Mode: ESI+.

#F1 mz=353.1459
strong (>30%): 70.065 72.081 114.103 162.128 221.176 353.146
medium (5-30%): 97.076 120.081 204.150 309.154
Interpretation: Tentative formulas, best first: C15H21N4O6+, score 0.71. The first would be C15H20N4O6 as [M+H]+. Assuming C15H21N4O6+: fragment formulas: 221.176 C12H21N4+, 204.150 C12H18N3+, 162.128 C11H16N+, 120.081 C8H10N+, 114.103 C5H12N3+, 97.076 C5H9N2+, 72.081 C4H10N+, 70.065 C4H8N+. Observed at 490 s.

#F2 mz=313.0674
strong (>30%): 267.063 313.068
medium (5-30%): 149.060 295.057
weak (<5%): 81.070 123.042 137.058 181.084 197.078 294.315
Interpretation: Tentative composition C21H13OS+. Possibly formed in the source. Observed at 582 s.

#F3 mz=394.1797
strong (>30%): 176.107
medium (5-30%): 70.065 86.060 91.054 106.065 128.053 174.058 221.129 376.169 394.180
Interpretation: Tentative composition C19H28N3O4S+. (p = 0.53). Observed at 476 s.
Peak formulas, by exact mass: 394.180 = C19H28N3O4S+ precursor | 376.169 = C19H26N3O3S+ (H2O lost) | 221.129 = C12H17N2O2+ | 176.107 = C11H14NO+ | 174.058 = C7H12NO2S+ | 128.053 = C6H10NS+ | 106.065 = C7H8N+ | 91.054 = C7H7+ | 86.060 = C4H8NO+ | 70.065 = C4H8N+

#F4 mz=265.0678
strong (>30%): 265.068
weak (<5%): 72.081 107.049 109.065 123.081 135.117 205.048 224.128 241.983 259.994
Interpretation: By mass alone: 123.081 C8H11O+, 109.065 C7H9O+, 107.049 C7H7O+. Observed at 590 s.

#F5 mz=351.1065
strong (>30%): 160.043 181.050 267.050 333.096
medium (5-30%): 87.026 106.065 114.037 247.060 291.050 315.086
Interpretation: Tentative composition C17H19O8+. (p = 0.80). Observed at 542 s.
Peak formulas, by exact mass: 333.096 = C17H17O7+ (H2O lost) | 315.086 = C17H15O6+ (2 H2O lost) | 291.050 = C14H11O7+ (C3H8O lost) | 267.050 = C12H11O7+ (C5H8O lost) | 247.060 = C13H11O5+ | 181.050 = C9H9O4+

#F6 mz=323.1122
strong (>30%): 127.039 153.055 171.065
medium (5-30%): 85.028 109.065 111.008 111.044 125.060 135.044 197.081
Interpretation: C16H19O7+; most likely C16H18O7 as [M+H]+. No structure assigned. (p = 0.87). Observed at 679 s.
Possible structures for C16H18O7 [M+H]+ (probability): Oc1cc(O)cc(OCCOCCOc2cc(O)cc(O)c2)c1 0.06 | Cc1cc(OCCOCCOc2cc(C)oc(=O)c2)cc(=O)o1 0.05 | something else 0.89
Peak formulas, by exact mass: 197.081 = C10H13O4+ | 171.065 = C8H11O4+ | 153.055 = C8H9O3+ | 135.044 = C8H7O2+ | 127.039 = C6H7O3+ | 125.060 = C7H9O2+ | 111.044 = C6H7O2+ | 111.008 = C5H3O3+ | 109.065 = C7H9O+ | 85.028 = C4H5O2+

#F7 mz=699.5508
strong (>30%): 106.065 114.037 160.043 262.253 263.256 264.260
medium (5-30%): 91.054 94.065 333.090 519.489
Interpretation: Neutral losses: C6H12O6 to 519.489. By mass alone: 106.065 C7H8N+, 94.065 C6H8N+, 91.054 C7H7+. Observed at 797 s.

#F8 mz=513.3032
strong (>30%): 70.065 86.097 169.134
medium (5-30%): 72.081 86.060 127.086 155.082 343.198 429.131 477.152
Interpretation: Tentative formulas, best first: C23H41N6O7+, score 0.30. By mass alone: 169.134 C9H17N2O+, 155.082 C7H11N2O2+, 127.086 C6H11N2O+, 86.097 C5H12N+, 86.060 C4H8NO+, 72.081 C4H10N+, 70.065 C4H8N+. Commonly read as 70.065 (proline immonium), though other structures fit. Observed at 475 s.

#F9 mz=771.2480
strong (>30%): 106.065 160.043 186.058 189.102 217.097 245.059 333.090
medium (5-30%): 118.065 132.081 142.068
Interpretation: By mass alone: 132.081 C9H10N+, 118.065 C8H8N+, 106.065 C7H8N+. Observed at 622 s.

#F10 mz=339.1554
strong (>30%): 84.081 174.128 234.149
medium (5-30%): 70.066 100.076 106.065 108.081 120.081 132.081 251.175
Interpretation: Tentative formulas, best first: C16H23N2O6+, score 0.49. By mass alone: 174.128 C12H16N+, 132.081 C9H10N+, 120.081 C8H10N+, 108.081 C7H10N+, 106.065 C7H8N+, 100.076 C5H10NO+, 84.081 C5H10N+, 70.066 C4H8N+. Commonly read as 84.081 (lysine or pipecolate immonium), though other structures fit. Observed at 496 s.

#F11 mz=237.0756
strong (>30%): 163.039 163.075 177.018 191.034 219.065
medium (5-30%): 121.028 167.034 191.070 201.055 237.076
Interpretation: [M+H]+ of C12H12O5; best candidate, uncertain: Orthosporin, CC(O)Cc1cc2cc(O)cc(O)c2c(=O)o1. Likely class: Isocoumarins and derivatives. (p = 0.66). Observed at 558 s.
Possible structures for C12H12O5 [M+H]+ (probability): Orthosporin, CC(O)Cc1cc2cc(O)cc(O)c2c(=O)o1 0.66 | something else 0.34
Peak formulas, by exact mass: 237.076 = C12H13O5+ precursor | 219.065 = C12H11O4+ (H2O lost) | 201.055 = C12H9O3+ (2 H2O lost) | 191.070 = C11H11O3+ (CH2O2 lost) | 191.034 = C10H7O4+ (C2H6O lost) | 177.018 = C9H5O4+ (C3H8O lost) | 167.034 = C8H7O4+ (C4H6O lost) | 163.075 = C10H11O2+ (C2H2O3 lost) | 163.039 = C9H7O3+ (C3H6O2 lost) | 121.028 = C7H5O2+

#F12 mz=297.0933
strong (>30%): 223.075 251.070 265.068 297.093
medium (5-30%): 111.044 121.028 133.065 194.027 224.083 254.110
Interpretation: Neutral losses: CH4O to 265.068. By mass alone: 111.044 C6H7O2+. Observed at 583 s.

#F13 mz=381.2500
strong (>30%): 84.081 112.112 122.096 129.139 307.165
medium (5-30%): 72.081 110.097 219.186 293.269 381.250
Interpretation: Tentative formulas, best first: C19H33N4O4+, score 0.36. By mass alone: 129.139 C7H17N2+, 122.096 C8H12N+, 112.112 C7H14N+, 110.097 C7H12N+, 84.081 C5H10N+, 72.081 C4H10N+. Commonly read as 84.081 (lysine or pipecolate immonium), though other structures fit. Observed at 447 s.

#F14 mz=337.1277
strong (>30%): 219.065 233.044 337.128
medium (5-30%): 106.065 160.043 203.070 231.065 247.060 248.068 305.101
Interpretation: Tentative composition C17H21O7+. (p = 0.79). Observed at 599 s.
Peak formulas, by exact mass: 337.128 = C17H21O7+ precursor | 305.101 = C16H17O6+ (CH4O lost) | 248.068 = C13H12O5+• | 247.060 = C13H11O5+ (C4H10O2 lost) | 233.044 = C12H9O5+ | 231.065 = C13H11O4+ | 219.065 = C12H11O4+ | 203.070 = C12H11O3+

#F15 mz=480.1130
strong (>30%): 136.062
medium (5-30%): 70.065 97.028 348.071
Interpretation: C15H23N5O11P+; most likely C15H22N5O11P as [M+H]+. No structure assigned. Likely class: Purine nucleotides. (p = 0.93). Observed at 474 s.
Possible structures for C15H22N5O11P [M+H]+ (probability): Nc1ncnc2c1ncn2C1OC(CO)C(OP(=O)(O)OC2(O)CC(O)C(CO)O2)C1O (in silico) 0.11 | Nc1ncnc2c1ncn2C1OC(COP(=O)(O)OC2(O)CC(O)C(CO)O2)C(O)C1O 0.06 | Nc1ncnc2c1ncn2C1OC(CO)C(OP(=O)(O)OC2OC(CO)C(O)C2O)C1O (in silico) 0.05 | something else 0.78
Peak formulas, by exact mass: 348.071 = C10H15N5O7P+ | 136.062 = C5H6N5+ | 97.028 = C5H5O2+ | 70.065 = C4H8N+

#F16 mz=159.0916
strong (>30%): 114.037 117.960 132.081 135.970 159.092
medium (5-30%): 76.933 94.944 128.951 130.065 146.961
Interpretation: Ion formula C10H11N2+; adduct and structure open. Some main peaks are unassigned, so the spectrum may be mixed. Observed at 564 s.

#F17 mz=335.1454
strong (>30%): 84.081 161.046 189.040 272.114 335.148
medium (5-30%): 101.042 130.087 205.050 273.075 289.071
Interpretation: Tentative formulas, best first: C14H27N2O3S2+, score 0.13. By mass alone: 130.087 C6H12NO2+, 84.081 C5H10N+. Commonly read as 84.081 (lysine or pipecolate immonium), though other structures fit. Observed at 516 s.

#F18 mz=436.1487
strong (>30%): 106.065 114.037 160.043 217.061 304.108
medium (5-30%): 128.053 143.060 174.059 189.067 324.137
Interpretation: Neutral losses: C5H8O4 to 304.108. By mass alone: 143.060 C9H7N2+, 106.065 C7H8N+. Observed at 712 s.

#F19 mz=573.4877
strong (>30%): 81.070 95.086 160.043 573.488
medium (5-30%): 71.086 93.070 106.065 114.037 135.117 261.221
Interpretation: Tentative composition C37H65O4+. (p = 0.56). Observed at 773 s.
Peak formulas, by exact mass: 573.488 = C37H65O4+ precursor | 261.221 = C18H29O+ | 135.117 = C10H15+ | 95.086 = C7H11+ | 93.070 = C7H9+ | 81.070 = C6H9+ | 71.086 = C5H11+

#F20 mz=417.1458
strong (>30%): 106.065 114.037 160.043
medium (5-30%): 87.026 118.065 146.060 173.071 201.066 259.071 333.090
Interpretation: By mass alone: 118.065 C8H8N+, 106.065 C7H8N+. Observed at 573 s.

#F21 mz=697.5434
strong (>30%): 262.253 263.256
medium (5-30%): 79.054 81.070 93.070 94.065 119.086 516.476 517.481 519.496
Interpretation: Probably HexCer 34:3;O2, C40H73NO8, as [M+H]+. What was isolated is the M+1 isotope of that ion. (p = 0.86). Observed at 833 s.

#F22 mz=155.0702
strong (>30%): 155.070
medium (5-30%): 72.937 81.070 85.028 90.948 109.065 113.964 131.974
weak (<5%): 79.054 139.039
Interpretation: Neutral losses: CH2O2 to 109.065, C2H2O3 to 81.070. By mass alone: 139.039 C7H7O3+, 109.065 C7H9O+, 85.028 C4H5O2+, 81.070 C6H9+, 79.054 C6H7+. Observed at 529 s.

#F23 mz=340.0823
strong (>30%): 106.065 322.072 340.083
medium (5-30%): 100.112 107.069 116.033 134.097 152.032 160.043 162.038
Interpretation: Tentative composition C13H19NNaO6S+. This ion alone may not settle the call. (p = 0.55). Observed at 510 s.
Peak formulas, by exact mass: 340.083 = C13H19NNaO6S+ precursor | 322.072 = C13H17NNaO5S+ (H2O lost) | 160.043 = C6H10NO2S+ | 152.032 = C5H7NNaO3+ | 134.097 = C9H12N+ | 106.065 = C7H8N+ | 100.112 = C6H14N+

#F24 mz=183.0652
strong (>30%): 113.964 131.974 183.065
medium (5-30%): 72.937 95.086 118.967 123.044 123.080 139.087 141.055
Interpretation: C9H11O4+; most likely C9H10O4 as [M+H]+. No structure assigned. Observed at 565 s.

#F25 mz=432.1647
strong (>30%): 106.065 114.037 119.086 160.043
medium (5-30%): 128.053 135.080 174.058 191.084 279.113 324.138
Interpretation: Ion formula C22H26NO8+; adduct and structure open. A better scan would help confirm this. Some main peaks are unassigned, so the spectrum may be mixed. Observed at 678 s.

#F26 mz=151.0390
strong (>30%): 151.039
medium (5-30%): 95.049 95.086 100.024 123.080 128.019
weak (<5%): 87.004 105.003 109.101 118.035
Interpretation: Tentative composition C8H7O3+. Observed at 592 s.

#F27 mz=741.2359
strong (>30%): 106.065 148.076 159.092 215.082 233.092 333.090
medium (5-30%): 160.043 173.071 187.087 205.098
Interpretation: Tentative formulas, best first: C24H45N4O20S+, score 0.50; C22H50N2O21PS+, score 0.50. By mass alone: 159.092 C10H11N2+, 106.065 C7H8N+. Commonly read as 159.092 (tryptophan immonium), though other structures fit. Observed at 596 s.

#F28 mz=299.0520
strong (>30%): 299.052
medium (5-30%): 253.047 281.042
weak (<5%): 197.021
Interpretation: C14H12NaO6+; most likely C14H12O6 as [M+Na]+. No structure assigned. This ion alone may not settle the call. (p = 0.77). Observed at 598 s.
Peak formulas, by exact mass: 299.052 = C14H12NaO6+ precursor | 281.042 = C14H10NaO5+ (H2O lost) | 253.047 = C13H10NaO4+ (CH2O2 lost) | 197.021 = C10H6NaO3+

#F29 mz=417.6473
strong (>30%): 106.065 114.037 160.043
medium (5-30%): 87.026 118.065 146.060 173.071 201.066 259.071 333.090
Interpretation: By mass alone: 118.065 C8H8N+, 106.065 C7H8N+. Observed at 575 s.

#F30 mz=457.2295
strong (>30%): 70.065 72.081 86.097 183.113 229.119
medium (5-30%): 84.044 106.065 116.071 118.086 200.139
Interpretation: Tentative composition C20H33N4O8+. (p = 0.53). Observed at 486 s.
Peak formulas, by exact mass: 229.119 = C10H17N2O4+ | 200.139 = C9H18N3O2+ | 183.113 = C9H15N2O2+ | 118.086 = C5H12NO2+ | 116.071 = C5H10NO2+ | 106.065 = C7H8N+ | 86.097 = C5H12N+ | 84.044 = C4H6NO+ | 72.081 = C4H10N+ | 70.065 = C4H8N+

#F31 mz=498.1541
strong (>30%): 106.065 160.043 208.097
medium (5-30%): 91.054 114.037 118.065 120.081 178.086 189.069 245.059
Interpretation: Tentative formulas, best first: C21H28N3O9S+, score 0.46. By mass alone: 120.081 C8H10N+, 118.065 C8H8N+, 106.065 C7H8N+, 91.054 C7H7+. Observed at 513 s.

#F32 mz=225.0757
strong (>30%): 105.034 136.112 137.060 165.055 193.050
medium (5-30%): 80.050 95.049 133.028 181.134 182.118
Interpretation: C11H13O5+; most likely C11H12O5 as [M+H]+. No structure assigned. (p = 0.82). Observed at 589 s.
Possible structures for C11H12O5 [M+H]+ (probability): COC(=O)C1=C(C(=O)OC)C2(C)C=CC1O2 0.24 | COC(=O)C1=CC2OC2C2CC12C(=O)OC 0.09 | COC(=O)C=C1C2C=CC(O2)C1C(=O)OC 0.08 | COC(=O)C1=C(C(=O)OC)C2CC1C1OC21 0.07 | COC(=O)C1=CC(C)(C(=O)OC)C=CC1=O 0.03 | something else 0.49
Peak formulas, by exact mass: 193.050 = C10H9O4+ (CH4O lost) | 165.055 = C9H9O3+ (C2H4O2 lost) | 137.060 = C8H9O2+ (C3H4O3 lost) | 133.028 = C8H5O2+ (C3H8O3 lost) | 105.034 = C7H5O+ | 95.049 = C6H7O+

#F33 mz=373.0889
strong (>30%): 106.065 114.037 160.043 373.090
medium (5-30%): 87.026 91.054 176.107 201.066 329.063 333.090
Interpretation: Tentative composition C15H21N2O5S2+. (p = 0.55). Observed at 535 s.
Peak formulas, by exact mass: 373.090 = C15H21N2O5S2+ precursor | 329.063 = C13H17N2O4S2+ (C2H4O lost) | 201.066 = C11H9N2O2+ | 176.107 = C11H14NO+ | 160.043 = C6H10NO2S+ | 114.037 = C5H8NS+ | 106.065 = C7H8N+ | 91.054 = C7H7+ | 87.026 = C4H7S+

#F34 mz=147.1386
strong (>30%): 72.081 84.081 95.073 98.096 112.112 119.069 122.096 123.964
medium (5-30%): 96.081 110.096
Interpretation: By mass alone: 72.081 C4H10N+. Observed at 447 s.

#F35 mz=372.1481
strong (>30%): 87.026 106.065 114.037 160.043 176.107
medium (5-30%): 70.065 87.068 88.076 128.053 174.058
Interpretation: Tentative formulas, best first: C17H26NO6S+, score 0.11. By mass alone: 106.065 C7H8N+, 88.076 C4H10NO+, 70.065 C4H8N+. Commonly read as 70.065 (proline immonium), though other structures fit. Observed at 539 s.

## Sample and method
Sample origin: Penicillium
Mass spectrometer: Q Exactive
Study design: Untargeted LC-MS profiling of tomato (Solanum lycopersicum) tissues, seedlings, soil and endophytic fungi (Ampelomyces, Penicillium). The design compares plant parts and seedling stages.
Extract: methanol-water (1:1)
Material: fungal Filtrate
Method: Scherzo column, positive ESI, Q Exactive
Title: Tomato Endophyte Positive Mode
